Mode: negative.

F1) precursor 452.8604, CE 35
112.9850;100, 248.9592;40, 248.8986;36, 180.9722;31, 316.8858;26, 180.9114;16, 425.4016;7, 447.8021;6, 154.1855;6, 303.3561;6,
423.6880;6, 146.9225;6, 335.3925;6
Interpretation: Reads as inorganic or metal-containing ion. Estimated probability 0.80. The spectrum may be mixed. Elutes at 1.4 min.

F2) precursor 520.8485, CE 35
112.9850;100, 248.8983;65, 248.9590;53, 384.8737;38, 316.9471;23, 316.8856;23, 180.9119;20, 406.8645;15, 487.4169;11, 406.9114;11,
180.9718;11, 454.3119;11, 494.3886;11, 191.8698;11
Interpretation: Reads as inorganic or metal-containing ion. Estimated probability 0.80. The spectrum may be mixed. Elutes at 1.4 min.

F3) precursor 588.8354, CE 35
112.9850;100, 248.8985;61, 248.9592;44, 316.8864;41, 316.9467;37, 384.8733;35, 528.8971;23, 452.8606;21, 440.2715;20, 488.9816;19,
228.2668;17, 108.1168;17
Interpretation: Reads as inorganic or metal-containing ion. Estimated probability 0.80. The spectrum may be mixed. Elutes at 1.4 min.

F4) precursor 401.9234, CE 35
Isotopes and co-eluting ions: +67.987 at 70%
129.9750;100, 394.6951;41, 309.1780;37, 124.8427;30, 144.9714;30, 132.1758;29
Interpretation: Reads as inorganic or metal-containing ion. Estimated probability 0.65. Elutes at 1.4 min.

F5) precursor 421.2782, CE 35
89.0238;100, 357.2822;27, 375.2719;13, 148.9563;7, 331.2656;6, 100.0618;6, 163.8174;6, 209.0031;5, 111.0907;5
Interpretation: Unassigned. The spectrum may be mixed. Elutes at 1.4 min.

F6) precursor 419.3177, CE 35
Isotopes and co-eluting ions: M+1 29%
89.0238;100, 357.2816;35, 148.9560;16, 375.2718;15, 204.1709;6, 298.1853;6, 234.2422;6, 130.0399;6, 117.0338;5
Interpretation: Ranked ion formulas (unconfirmed): C26H43O4- (58% of fragment height). Top candidate: [M-H]- of C26H44O4. Assuming C26H43O4-: fragment formulas: 357.2816 C24H37O2-, 117.0338 C8H5O-, 89.0238 C3H5O3-. Elutes at 1.4 min.

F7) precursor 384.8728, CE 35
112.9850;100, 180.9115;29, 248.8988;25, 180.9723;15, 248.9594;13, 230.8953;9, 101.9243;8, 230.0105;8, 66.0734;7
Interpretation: Reads as inorganic or metal-containing ion. Estimated probability 0.80. The spectrum may be mixed. Elutes at 1.5 min.

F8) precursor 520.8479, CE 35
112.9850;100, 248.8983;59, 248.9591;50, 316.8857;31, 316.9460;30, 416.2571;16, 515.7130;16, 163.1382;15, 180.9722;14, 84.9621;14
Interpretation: Reads as inorganic or metal-containing ion. Estimated probability 0.80. The spectrum may be mixed. Elutes at 1.5 min.

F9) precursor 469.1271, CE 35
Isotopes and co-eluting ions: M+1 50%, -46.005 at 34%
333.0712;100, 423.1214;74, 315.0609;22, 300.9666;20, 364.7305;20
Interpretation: Precursor loses CH2O2 to 423.1214. Ranked ion formulas (unconfirmed): C20H25N2O9S- (86% of fragment height). Elutes at 1.5 min.

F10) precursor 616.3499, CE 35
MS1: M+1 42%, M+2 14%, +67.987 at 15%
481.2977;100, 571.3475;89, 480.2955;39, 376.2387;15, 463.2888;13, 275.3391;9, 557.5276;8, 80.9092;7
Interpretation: Ranked ion formulas (unconfirmed): C34H50NO9- (80% of fragment height). Elutes at 1.5 min.

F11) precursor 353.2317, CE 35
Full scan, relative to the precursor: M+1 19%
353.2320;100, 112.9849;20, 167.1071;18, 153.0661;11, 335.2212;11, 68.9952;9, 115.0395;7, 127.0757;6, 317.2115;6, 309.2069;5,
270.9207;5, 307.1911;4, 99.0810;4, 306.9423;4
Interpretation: Ion formula C20H33O5-; adduct and structure open. This scan alone may not settle the call. Elutes at 1.7 min.

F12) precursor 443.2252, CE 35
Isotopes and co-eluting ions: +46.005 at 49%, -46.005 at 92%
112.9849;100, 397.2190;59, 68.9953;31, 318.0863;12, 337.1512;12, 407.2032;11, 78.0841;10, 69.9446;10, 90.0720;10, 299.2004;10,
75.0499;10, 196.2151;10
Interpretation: Precursor loses 2 H2O to 407.2032, CH2O2 to 397.2190. Elutes at 1.7 min.

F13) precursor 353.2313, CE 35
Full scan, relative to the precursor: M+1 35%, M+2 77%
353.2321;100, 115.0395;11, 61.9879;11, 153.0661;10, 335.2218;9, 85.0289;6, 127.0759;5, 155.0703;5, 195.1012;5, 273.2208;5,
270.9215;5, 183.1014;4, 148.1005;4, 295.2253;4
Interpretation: Ion formula C20H33O5-; adduct and structure open. This scan alone may not settle the call. Estimated probability 0.94. Elutes at 1.7 min.
Peak formulas, by exact mass: 85.0289 = C4H5O2-; 115.0395 = C5H7O3-; 127.0759 = C7H11O2-; 155.0703 = C8H11O3-; 183.1014 = C10H15O3-; 195.1012 = C11H15O3-; 273.2208 = C19H29O- loss of CH4O4; 295.2253 = C18H31O3- loss of C2H2O2; 335.2218 = C20H31O4- loss of H2O; 353.2321 = precursor

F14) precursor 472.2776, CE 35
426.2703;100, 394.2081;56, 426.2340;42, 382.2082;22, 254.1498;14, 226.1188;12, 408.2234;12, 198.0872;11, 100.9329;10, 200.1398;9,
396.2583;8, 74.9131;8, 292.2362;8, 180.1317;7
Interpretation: Precursor loses CH2O2 to 426.2703, C2H6O to 426.2340. The spectrum may be mixed. Elutes at 1.7 min.

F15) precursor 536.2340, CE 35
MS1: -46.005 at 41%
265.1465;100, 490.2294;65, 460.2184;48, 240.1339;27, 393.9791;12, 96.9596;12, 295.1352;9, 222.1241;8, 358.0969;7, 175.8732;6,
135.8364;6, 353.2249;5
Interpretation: Ion formula C24H34N5O9-; adduct and structure open. Class: Polypeptides. This scan alone may not settle the call. Estimated probability 0.98. Elutes at 1.7 min.
Peak formulas, by exact mass: 222.1241 = C11H16N3O2-; 240.1339 = C11H18N3O3-; 353.2249 = C22H29N2O2-; 358.0969 = C12H16N5O8-; 460.2184 = C22H30N5O6- loss of C2H4O3; 490.2294 = C23H32N5O7- loss of CH2O2

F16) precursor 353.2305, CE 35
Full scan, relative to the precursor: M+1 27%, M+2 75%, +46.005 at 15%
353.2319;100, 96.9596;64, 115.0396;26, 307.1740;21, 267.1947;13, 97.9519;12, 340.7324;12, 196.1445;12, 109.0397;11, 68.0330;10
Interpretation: Ion formula C20H33O5-; adduct and structure open. This scan alone may not settle the call. Elutes at 1.8 min.

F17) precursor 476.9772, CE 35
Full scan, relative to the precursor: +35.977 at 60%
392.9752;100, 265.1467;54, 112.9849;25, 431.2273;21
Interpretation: Reads as inorganic or metal-containing ion. This scan alone may not settle the call. Estimated probability 0.78. Elutes at 1.8 min.

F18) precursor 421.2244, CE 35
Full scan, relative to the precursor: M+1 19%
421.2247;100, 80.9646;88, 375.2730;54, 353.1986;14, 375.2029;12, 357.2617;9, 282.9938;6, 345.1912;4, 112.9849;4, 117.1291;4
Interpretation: Likely formula C20H38O7S ([M-H]-, ion C20H37O7S-). Estimated probability 0.86. Elutes at 1.8 min.
Peak formulas, by exact mass: 80.9646 = HO3S-; 117.1291 = C7H17O-; 345.1912 = C17H29O7- loss of C3H8S; 357.2617 = C20H37O5- loss of O2S; 421.2247 = precursor
Possible structures for C20H38O7S [M-H]- (probability): Docusate, CCCCC(CC)COC(=O)CC(C(=O)OCC(CC)CCCC)S(=O)(=O)O, p=0.26; 1,4-dioctoxy-1,4-dioxobutane-2-sulfonic acid, CCCCCCCCOC(=O)CC(C(=O)OCCCCCCCC)S(=O)(=O)O, p=0.10; 2,3-bis(2-ethylhexyl)-2-sulfobutanedioic acid, CCCCC(CC)CC(C(=O)O)C(CC(CC)CCCC)(C(=O)O)S(=O)(=O)O, p=0.08; something else, p=0.56

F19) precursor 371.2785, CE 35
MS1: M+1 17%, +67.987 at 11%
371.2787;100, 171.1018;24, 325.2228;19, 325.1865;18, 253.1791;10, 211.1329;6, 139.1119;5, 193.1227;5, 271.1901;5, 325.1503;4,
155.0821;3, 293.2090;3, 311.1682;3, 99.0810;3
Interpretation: Likely formula C21H40O5 ([M-H]-, ion C21H39O5-). This scan alone may not settle the call. Estimated probability 0.87. Elutes at 1.8 min.
Peak formulas, by exact mass: 99.0810 = C6H11O-; 139.1119 = C9H15O-; 171.1018 = C9H15O3-; 193.1227 = C12H17O2-; 211.1329 = C12H19O3-; 253.1791 = C15H25O3-; 271.1901 = C15H27O4-; 293.2090 = C18H29O3- loss of C3H10O2; 371.2787 = precursor

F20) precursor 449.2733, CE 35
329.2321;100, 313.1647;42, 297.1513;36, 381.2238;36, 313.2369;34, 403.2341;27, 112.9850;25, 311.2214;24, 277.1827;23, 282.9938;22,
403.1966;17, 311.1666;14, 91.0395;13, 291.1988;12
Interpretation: Ion formula C22H41O9-; adduct and structure open. This scan alone may not settle the call. The spectrum may be mixed. Elutes at 1.8 min.

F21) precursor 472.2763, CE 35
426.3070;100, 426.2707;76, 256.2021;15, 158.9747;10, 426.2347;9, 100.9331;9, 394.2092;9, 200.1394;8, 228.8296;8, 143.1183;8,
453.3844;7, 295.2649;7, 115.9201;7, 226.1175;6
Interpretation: Tentative composition C21H38N5O7-. This scan alone may not settle the call. Much of the strong signal is not assigned to this ion. The spectrum may be mixed. Elutes at 1.8 min.

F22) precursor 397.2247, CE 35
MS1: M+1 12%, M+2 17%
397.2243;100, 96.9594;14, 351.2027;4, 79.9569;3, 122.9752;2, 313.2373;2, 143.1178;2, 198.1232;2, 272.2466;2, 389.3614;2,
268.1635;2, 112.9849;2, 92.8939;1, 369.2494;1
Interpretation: [M-H]- of C18H38O7S; a weak lead is 2-[2-(2-dodecoxyethoxy)ethoxy]ethyl hydrogen sulfate, CCCCCCCCCCCCOCCOCCOCCOS(=O)(=O)O or something close to it. Class: Organic sulfuric acids and derivatives. This scan alone may not settle the call. Estimated probability 0.56. Elutes at 1.8 min.
Peak formulas, by exact mass: 96.9594 = HO4S-; 122.9752 = C2H3O4S-; 313.2373 = C18H33O4- loss of H4O3S; 397.2243 = precursor
Possible structures for C18H38O7S [M-H]- (probability): 2-[2-(2-dodecoxyethoxy)ethoxy]ethyl hydrogen sulfate, CCCCCCCCCCCCOCCOCCOCCOS(=O)(=O)O, p=0.56; something else, p=0.44

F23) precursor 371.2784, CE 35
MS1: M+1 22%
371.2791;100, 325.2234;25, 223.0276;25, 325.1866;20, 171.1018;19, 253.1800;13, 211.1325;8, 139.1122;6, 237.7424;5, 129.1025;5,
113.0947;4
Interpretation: Ion formula C21H39O5-; adduct and structure open. This scan alone may not settle the call. Elutes at 1.9 min.

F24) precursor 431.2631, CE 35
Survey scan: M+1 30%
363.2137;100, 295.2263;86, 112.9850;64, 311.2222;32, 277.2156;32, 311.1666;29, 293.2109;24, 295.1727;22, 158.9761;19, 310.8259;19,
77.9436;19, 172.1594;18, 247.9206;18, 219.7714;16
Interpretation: Tentative composition C22H39O8-. Another ion of the same compound would help confirm this. Estimated probability 0.64. Elutes at 1.9 min.
Peak formulas, by exact mass: 277.2156 = C18H29O2-; 293.2109 = C18H29O3-; 295.1727 = C13H27O7-; 295.2263 = C18H31O3-; 311.2222 = C18H31O4-; 363.2137 = C21H31O5- loss of CH8O3

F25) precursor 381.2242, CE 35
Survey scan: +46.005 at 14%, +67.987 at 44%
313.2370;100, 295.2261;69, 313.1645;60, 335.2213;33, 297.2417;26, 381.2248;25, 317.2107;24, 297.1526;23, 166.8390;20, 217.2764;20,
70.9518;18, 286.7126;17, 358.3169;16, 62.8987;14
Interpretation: Ranked ion formulas (unconfirmed): C21H33O6- (58% of fragment height). Elutes at 1.9 min.

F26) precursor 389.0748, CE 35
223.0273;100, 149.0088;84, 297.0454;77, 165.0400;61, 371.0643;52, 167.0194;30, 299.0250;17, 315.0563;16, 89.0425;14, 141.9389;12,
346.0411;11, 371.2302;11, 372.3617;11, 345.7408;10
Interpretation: Precursor loses H2O to 371.0643. Ranked ion formulas (unconfirmed): C17H17N4O3S2- (83% of fragment height); C16H13N4O8- (78% of fragment height). The spectrum may be mixed. Elutes at 1.9 min.

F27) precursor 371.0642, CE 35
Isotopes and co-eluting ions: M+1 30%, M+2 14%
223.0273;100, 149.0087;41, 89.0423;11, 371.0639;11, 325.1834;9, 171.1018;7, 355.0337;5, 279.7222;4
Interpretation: Ranked ion formulas (unconfirmed): C17H15N4O2S2- (72% of fragment height); C12H19O11S- (68% of fragment height). Elutes at 1.9 min.

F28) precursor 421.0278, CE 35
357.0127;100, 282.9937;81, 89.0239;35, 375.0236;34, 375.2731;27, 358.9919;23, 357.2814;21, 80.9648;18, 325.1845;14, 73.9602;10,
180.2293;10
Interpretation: Precursor loses CH2O2 to 375.0236, CH2O2 + H2O to 357.0127. The spectrum may be mixed. Elutes at 1.9 min.

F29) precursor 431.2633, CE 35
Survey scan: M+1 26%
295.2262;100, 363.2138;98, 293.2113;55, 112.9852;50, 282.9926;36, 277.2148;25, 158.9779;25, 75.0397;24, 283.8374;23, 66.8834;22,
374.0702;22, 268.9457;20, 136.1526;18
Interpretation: Tentative composition C22H39O8-. Another ion of the same compound would help confirm this. Estimated probability 0.54. Elutes at 1.9 min.
Peak formulas, by exact mass: 277.2148 = C18H29O2-; 293.2113 = C18H29O3-; 295.2262 = C18H31O3-; 363.2138 = C21H31O5- loss of CH8O3

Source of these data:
Organism: Homo sapiens
Instrument: Obitrap ID-X Tribrid
Study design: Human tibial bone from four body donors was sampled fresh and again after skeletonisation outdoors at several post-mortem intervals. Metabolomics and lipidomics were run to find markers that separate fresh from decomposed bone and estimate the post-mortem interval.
Decomposition stage: Fresh
Method: HILIC, negative ESI, metabolomics
Time: 2-10 days (fresh, pre-placement)
Clinical group: deceased body donor
Material: tibial bone
Data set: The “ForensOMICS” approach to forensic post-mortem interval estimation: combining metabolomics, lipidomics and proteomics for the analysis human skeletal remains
